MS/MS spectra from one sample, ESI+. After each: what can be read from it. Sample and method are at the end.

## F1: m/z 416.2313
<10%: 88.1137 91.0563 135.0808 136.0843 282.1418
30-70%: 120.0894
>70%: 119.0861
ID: Low-mass fragments fit 135.0808 C9H11O+, 119.0861 C9H11+. RT 40 s.

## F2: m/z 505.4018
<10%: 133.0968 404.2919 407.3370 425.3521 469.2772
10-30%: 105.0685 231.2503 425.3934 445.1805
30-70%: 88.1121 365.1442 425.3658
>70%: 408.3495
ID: Low-mass fragments fit 133.0968 C5H13N2O2+, 88.1121 C5H14N+. RT 56 s.

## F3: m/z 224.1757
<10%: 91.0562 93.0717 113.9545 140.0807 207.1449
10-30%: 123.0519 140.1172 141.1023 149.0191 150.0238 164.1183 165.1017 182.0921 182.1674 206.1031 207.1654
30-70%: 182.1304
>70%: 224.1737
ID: Mass differences fit C3H6 to 182.1304. RT 82 s.

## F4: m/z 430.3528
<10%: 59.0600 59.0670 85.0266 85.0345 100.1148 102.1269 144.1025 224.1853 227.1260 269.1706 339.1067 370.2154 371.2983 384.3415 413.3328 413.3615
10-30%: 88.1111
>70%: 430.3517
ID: Low-mass fragments fit 144.1025 C7H14NO2+, 102.1269 C6H16N+, 59.0600 C2H7N2+. RT 85 s.

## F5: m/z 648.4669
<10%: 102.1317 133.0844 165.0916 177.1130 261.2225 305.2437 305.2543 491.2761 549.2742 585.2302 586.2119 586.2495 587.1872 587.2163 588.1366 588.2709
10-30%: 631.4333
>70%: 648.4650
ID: Ion formula C34H66NO10+; adduct and structure open. This scan alone may not settle the call. RT 92 s.

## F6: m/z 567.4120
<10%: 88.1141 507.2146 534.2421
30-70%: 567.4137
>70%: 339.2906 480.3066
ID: Candidate ion formulas, none certain: C28H60N2O7P+ 0.22. RT 101 s.

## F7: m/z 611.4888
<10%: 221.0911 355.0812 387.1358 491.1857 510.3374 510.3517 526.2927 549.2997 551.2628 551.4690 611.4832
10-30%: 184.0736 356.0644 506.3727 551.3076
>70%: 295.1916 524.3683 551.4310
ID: Candidate ion formulas, none certain: C36H67O7+ 0.11. RT 138 s.

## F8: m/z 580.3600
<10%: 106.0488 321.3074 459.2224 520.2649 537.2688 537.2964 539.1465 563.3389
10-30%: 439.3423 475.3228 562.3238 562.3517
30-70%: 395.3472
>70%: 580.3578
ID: Ion formula C28H55NO9P+; adduct and structure open. This scan alone may not settle the call. RT 156 s.

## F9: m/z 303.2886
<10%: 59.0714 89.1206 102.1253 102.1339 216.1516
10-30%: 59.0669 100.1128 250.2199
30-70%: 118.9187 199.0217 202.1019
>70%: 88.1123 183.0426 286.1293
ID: Best ion formula, uncertain: C18H39O3+. Another ion of the same compound would help confirm this. RT 172 s.

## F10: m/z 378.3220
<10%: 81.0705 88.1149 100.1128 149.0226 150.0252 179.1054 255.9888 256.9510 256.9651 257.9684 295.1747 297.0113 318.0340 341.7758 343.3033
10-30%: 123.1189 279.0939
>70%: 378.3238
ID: Low-mass fragments fit 100.1128 C6H14N+, 81.0705 C6H9+. RT 208 s.

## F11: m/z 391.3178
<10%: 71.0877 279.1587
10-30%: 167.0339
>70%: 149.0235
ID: Best ion formula, uncertain: C25H43O3+. This scan alone may not settle the call. RT 209 s.

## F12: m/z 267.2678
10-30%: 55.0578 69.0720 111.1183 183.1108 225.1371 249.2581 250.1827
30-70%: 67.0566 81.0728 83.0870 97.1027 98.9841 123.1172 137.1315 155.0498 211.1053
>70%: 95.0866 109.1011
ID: Mass differences fit H2O to 249.2581. Low-mass fragments fit 123.1172 C9H15+, 109.1011 C8H13+. RT 275 s.

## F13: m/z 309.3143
<10%: 125.1319 [C9H17+] 153.1656 179.1783
10-30%: 55.0574 69.0716 111.1172 [C8H15+] 137.1329 [C10H17+] 151.1489 [C11H19+]
30-70%: 67.0565 81.0712 83.0868 97.1017 [C7H13+] 109.1015 [C8H13+] 123.1173 [C9H15+] 249.2566 [C18H33+ loss of C3H8O] 309.3172 [precursor]
>70%: 95.0868 267.2688 [C18H35O+ loss of C3H6]
ID: Likely formula C21H40O ([M+H]+, ion C21H41O+). RT 276 s.

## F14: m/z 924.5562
<10%: 505.4733 506.4726 509.1920 [C25H34O9P+] 509.2050 533.5156 827.6707 907.5468 907.6573
10-30%: 697.5110 837.4440 907.5074
>70%: 647.5004
ID: Ion formula C49H83NO13P+; adduct and structure open. This scan alone may not settle the call. RT 285 s.

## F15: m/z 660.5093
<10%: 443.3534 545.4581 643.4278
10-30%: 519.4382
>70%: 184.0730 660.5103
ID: Candidate ion formulas, none certain: C40H71NO4P+ 0.24. RT 299 s.

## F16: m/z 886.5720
<10%: 609.5219 626.5190 699.5329
10-30%: 700.5343
>70%: 701.5372 [C43H73O7+]
ID: Best ion formula, uncertain: C45H86NNaO12P+. Another ion of the same compound would help confirm this. RT 308 s.

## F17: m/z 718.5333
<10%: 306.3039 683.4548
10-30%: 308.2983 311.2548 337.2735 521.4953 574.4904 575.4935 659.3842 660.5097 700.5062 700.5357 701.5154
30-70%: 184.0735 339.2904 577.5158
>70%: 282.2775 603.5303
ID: Best ion formula, uncertain: C39H77NO8P+. This scan alone may not settle the call. RT 315 s.

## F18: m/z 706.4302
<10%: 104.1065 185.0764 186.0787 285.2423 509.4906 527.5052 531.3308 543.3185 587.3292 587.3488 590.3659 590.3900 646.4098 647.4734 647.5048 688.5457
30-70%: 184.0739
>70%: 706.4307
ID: Mass differences fit C2H4O2 to 646.4098. Low-mass fragments fit 104.1065 C5H14NO+. RT 318 s.

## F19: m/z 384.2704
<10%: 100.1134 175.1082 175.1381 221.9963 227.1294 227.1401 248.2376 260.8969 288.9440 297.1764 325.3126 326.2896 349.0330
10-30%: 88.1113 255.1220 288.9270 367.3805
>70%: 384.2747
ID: Low-mass fragments fit 88.1113 C5H14N+. RT 326 s.

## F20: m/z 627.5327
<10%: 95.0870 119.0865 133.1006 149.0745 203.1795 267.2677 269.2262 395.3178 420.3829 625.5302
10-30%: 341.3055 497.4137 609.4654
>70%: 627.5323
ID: Best ion formula, uncertain: C41H71O4+. The call may need more than this one scan. RT 345 s.

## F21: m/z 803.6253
<10%: 603.5317 617.5521 [C40H73O4+] 716.5642 745.5515 [C40H78N2O8P+ loss of C4H10]
10-30%: 184.0725 [C5H15NO4P+] 604.5366
30-70%: 413.2646
>70%: 618.5506
ID: Tentatively CCCCCCCCC=CCCCCCCCC(=O)OC(COC(=O)CCCCCCCCCCCCCCCCCN)COP(=O)(O)OCC[N+](C)(C)C or a related isomer (C44H88N2O8P, [M]+). RT 367 s.

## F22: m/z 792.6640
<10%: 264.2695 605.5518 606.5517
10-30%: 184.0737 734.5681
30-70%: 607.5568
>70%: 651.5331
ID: Best ion formula, uncertain: C48H90NO7+. RT 392 s.

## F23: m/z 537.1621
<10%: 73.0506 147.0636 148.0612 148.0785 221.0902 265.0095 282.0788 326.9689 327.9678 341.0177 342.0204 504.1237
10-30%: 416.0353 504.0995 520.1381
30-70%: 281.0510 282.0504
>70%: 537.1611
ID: Likely siloxane background ion. RT 406 s.

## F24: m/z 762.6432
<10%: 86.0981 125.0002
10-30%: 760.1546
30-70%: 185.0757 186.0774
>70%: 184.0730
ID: Best ion formula, uncertain: C42H89N3O6P+. Another ion of the same compound would help confirm this. RT 407 s.

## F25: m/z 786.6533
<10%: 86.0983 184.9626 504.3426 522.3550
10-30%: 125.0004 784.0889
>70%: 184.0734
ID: A weak lead: SM 40:2;O2, C45H89N2O6P, [M+H]+. What was isolated is the M+1 isotope of that ion. RT 415 s.

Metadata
Sample: run type: pooled QC
Project: Metabolomics Workbench ST000672 - GNPS - Diabetic Microvascular Plasma/Tissue Comparison (part II)
